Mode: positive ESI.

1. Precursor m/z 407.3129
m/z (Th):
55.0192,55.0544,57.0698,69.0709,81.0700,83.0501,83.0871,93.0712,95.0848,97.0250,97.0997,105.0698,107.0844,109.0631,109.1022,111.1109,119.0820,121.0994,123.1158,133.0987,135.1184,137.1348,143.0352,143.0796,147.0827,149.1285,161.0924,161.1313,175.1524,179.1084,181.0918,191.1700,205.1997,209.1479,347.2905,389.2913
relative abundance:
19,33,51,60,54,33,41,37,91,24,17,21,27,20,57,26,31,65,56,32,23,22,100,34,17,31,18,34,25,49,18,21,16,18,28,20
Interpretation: Ion formula C25H43O4+; adduct and structure open. Observed at 45.3 min.

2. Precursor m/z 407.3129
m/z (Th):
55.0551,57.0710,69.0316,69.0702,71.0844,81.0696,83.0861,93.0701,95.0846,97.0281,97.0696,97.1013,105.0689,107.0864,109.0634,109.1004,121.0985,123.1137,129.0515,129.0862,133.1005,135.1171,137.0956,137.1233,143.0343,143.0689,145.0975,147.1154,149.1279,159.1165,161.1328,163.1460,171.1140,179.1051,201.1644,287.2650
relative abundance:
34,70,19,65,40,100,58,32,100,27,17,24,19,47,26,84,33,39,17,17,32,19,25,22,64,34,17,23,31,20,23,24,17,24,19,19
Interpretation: C25H43O4+; most likely C25H42O4 as [M+H]+. No structure assigned. (p = 0.71). Observed at 45.4 min.
Annotated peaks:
  55.0551 C4H7+
  69.0702 C5H9+
  71.0844 C5H11+
  81.0696 C6H9+
  83.0861 C6H11+
  93.0701 C7H9+
  95.0846 C7H11+
  97.0281 C5H5O2+
  97.1013 C7H13+
  105.0689 C8H9+
  109.0634 C7H9O+
  109.1004 C8H13+
  133.1005 C10H13+
  135.1171 C10H15+
  137.0956 C9H13O+
  143.0343 C6H7O4+
  143.0689 C7H11O3+
  147.1154 C11H15+
  159.1165 C12H15+
  161.1328 C12H17+
  179.1051 C11H15O2+

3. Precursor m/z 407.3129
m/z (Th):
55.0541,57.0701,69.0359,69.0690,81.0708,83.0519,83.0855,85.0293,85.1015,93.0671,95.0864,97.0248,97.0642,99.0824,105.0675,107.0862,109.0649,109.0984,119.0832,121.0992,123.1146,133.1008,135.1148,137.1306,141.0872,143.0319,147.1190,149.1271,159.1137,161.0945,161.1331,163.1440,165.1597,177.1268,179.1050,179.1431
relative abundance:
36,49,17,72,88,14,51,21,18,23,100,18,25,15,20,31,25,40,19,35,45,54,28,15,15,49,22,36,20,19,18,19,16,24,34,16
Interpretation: Ion formula C25H43O4+; adduct and structure open. (p = 0.98). Observed at 45.4 min.
Annotated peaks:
  55.0541 C4H7+
  57.0701 C4H9+
  69.0690 C5H9+
  81.0708 C6H9+
  83.0855 C6H11+
  85.1015 C6H13+
  97.0642 C6H9O+
  107.0862 C8H11+
  109.0649 C7H9O+
  133.1008 C10H13+
  137.1306 C10H17+
  143.0319 C6H7O4+
  161.0945 C11H13O+
  177.1268 C12H17O+
  179.1050 C11H15O2+
  179.1431 C12H19O+

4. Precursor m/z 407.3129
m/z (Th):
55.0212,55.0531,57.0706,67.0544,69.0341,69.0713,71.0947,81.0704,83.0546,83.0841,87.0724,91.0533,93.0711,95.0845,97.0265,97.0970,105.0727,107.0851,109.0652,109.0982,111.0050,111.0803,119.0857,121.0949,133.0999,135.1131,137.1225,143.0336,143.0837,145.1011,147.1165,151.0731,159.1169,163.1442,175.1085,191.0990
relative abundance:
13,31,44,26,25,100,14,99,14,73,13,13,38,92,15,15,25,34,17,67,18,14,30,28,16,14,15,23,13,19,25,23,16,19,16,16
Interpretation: C25H43O4+; most likely C25H42O4 as [M+H]+. No structure assigned. (p = 0.72). Observed at 45.4 min.
Annotated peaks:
  55.0531 C4H7+
  57.0706 C4H9+
  67.0544 C5H7+
  69.0341 C4H5O+
  81.0704 C6H9+
  83.0841 C6H11+
  91.0533 C7H7+
  95.0845 C7H11+
  107.0851 C8H11+
  109.0652 C7H9O+
  111.0803 C7H11O+
  119.0857 C9H11+
  133.0999 C10H13+
  143.0336 C6H7O4+
  143.0837 C11H11+
  145.1011 C11H13+
  147.1165 C11H15+
  159.1169 C12H15+

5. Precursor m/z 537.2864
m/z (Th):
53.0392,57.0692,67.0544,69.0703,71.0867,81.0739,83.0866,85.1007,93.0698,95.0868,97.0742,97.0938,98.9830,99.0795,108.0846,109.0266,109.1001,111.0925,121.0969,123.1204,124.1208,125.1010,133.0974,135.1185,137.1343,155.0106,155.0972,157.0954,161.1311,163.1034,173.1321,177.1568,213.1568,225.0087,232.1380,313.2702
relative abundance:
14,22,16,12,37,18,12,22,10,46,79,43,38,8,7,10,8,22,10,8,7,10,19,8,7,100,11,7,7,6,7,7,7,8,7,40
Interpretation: By mass alone: 173.1321 C13H17+, 93.0698 C7H9+, 85.1007 C6H13+, 69.0703 C5H9+, 67.0544 C5H7+, 57.0692 C4H9+, 53.0392 C4H5+. No confident formula. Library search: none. Observed at 45.4 min.

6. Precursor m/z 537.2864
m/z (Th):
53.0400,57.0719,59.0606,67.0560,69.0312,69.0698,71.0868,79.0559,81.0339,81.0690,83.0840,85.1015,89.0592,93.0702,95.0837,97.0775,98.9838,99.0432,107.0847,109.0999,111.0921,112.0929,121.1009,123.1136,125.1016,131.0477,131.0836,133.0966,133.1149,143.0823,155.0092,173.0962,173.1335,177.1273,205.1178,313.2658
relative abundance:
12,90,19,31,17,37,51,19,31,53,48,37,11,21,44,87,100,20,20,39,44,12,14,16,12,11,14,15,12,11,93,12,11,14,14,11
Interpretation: By mass alone: 121.1009 C9H13+, 111.0921 C6H11N2+, 107.0847 C8H11+, 93.0702 C7H9+, 89.0592 C4H9O2+, 85.1015 C6H13+, 83.0840 C6H11+, 81.0339 C5H5O+, 69.0698 C5H9+, 59.0606 C2H7N2+. No confident formula. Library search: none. Observed at 45.5 min.

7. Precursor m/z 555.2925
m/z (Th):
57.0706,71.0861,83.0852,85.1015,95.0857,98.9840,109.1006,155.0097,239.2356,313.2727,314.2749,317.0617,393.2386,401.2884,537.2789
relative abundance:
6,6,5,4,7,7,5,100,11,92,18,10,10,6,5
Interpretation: Probably LPI 16:0, C25H49O12P, as [M+H-H2O]+. (p = 0.83). Observed at 45.5 min.
Annotated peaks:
  57.0706 C4H9+
  71.0861 C5H11+
  83.0852 C6H11+
  85.1015 C6H13+
  95.0857 C7H11+
  98.9840 H4O4P+
  109.1006 C8H13+
  155.0097 C3H8O5P+
  239.2356 C16H31O+
  313.2727 C19H37O3+
  317.0617 C9H18O10P+
  393.2386 C19H38O6P+
  401.2884 C22H41O6+
  537.2789 C25H46O10P+ loss of H2O

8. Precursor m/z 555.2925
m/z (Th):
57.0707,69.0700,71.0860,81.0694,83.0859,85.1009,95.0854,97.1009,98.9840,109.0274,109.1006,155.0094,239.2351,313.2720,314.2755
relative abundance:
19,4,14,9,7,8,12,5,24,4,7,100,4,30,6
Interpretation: A weak lead: LPI 16:0, C25H49O12P, [M+H-H2O]+. (p = 0.63). Observed at 45.5 min.
Annotated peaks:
  57.0707 C4H9+
  69.0700 C5H9+
  71.0860 C5H11+
  81.0694 C6H9+
  83.0859 C6H11+
  85.1009 C6H13+
  95.0854 C7H11+
  97.1009 C7H13+
  98.9840 H4O4P+
  109.0274 C6H5O2+
  109.1006 C8H13+
  155.0094 C3H8O5P+
  239.2351 C16H31O+
  313.2720 C19H37O3+

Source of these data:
Organism or sample type: Sarcandra hainanensis
MS platform: 6520B Q-TOF LC/MS
Study design: UPLC-MS/MS profiling of a Sarcandra hainanensis plant extract to discover lindenane sesquiterpenoids. Runs differ only by the precursor m/z range acquired; there is no comparison between experimental groups.
Material: plant extract
Title: UPLC-MS/MS data of Sarcandra hainanensis extract
